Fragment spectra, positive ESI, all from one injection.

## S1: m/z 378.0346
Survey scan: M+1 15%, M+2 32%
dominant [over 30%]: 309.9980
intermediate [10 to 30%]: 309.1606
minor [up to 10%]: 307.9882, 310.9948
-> Likely inorganic or metal-containing ion. This scan alone may not settle the call. Confidence 0.78. Observed at 1549 s. CE 35.

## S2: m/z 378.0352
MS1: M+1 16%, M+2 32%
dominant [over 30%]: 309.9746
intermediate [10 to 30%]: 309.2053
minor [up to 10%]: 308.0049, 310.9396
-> Likely inorganic or metal-containing ion. Confidence 0.65. Observed at 1551 s. CE 35.

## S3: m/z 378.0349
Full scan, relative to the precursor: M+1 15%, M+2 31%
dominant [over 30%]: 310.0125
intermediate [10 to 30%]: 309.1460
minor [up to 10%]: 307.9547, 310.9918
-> Likely inorganic or metal-containing ion. This scan alone may not settle the call. Confidence 0.78. Observed at 1552 s. CE 35.

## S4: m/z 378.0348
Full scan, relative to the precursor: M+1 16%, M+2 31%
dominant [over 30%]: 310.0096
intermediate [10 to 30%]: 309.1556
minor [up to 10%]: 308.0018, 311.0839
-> Likely inorganic or metal-containing ion. This scan alone may not settle the call. Confidence 0.78. Observed at 1556 s. CE 35.

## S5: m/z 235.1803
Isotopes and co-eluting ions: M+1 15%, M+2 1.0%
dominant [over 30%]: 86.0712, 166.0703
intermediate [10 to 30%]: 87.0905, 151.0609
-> Tentative composition C14H23N2O+. This scan alone may not settle the call. Some main peaks are unassigned, so the spectrum may be mixed. Observed at 1557 s. CE 35.

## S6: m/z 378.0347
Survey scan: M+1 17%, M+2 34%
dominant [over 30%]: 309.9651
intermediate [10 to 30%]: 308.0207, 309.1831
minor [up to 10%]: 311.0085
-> Likely inorganic or metal-containing ion. Confidence 0.80. Observed at 1558 s. CE 35.

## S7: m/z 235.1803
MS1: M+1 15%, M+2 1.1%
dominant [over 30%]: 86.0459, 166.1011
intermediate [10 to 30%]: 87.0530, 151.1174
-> Tentative composition C14H23N2O+. This scan alone may not settle the call. Some main peaks are unassigned, so the spectrum may be mixed. Observed at 1559 s. CE 35.

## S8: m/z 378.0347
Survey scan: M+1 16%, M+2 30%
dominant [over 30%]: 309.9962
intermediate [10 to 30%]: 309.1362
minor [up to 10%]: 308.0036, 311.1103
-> Likely inorganic or metal-containing ion. This scan alone may not settle the call. Confidence 0.78. Observed at 1560 s. CE 35.

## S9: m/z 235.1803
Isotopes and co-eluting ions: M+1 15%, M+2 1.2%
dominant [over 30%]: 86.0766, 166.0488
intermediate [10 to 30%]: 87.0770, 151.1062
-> Tentative composition C14H23N2O+. This scan alone may not settle the call. Some main peaks are unassigned, so the spectrum may be mixed. Observed at 1561 s. CE 35.

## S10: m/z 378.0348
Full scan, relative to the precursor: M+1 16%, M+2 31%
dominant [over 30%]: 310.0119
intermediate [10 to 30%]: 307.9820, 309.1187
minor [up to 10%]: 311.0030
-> Likely inorganic or metal-containing ion. This scan alone may not settle the call. Confidence 0.78. Observed at 1562 s. CE 35.

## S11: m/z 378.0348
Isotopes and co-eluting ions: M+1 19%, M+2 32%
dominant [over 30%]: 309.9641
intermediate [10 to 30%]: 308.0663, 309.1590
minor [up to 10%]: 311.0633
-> Likely inorganic or metal-containing ion. This scan alone may not settle the call. Confidence 0.78. Observed at 1564 s. CE 35.

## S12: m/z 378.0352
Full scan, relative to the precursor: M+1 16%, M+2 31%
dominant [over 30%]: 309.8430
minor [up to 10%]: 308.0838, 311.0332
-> Likely inorganic or metal-containing ion. This scan alone may not settle the call. Confidence 0.78. Observed at 1566 s. CE 35.

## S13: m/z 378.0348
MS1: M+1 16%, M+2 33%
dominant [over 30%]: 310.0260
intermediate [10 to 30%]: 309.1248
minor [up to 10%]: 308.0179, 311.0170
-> Likely inorganic or metal-containing ion. This scan alone may not settle the call. Confidence 0.78. Observed at 1567 s. CE 35.

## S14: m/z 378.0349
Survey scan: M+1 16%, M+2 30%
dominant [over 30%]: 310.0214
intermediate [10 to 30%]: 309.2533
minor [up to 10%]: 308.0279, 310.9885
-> Likely inorganic or metal-containing ion. This scan alone may not settle the call. Confidence 0.78. Observed at 1569 s. CE 35.

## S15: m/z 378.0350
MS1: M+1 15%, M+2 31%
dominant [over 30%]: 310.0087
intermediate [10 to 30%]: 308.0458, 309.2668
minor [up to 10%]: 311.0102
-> Likely inorganic or metal-containing ion. This scan alone may not settle the call. Confidence 0.78. Observed at 1571 s. CE 35.

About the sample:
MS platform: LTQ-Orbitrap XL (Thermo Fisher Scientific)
Sample: a blank or control run
Title: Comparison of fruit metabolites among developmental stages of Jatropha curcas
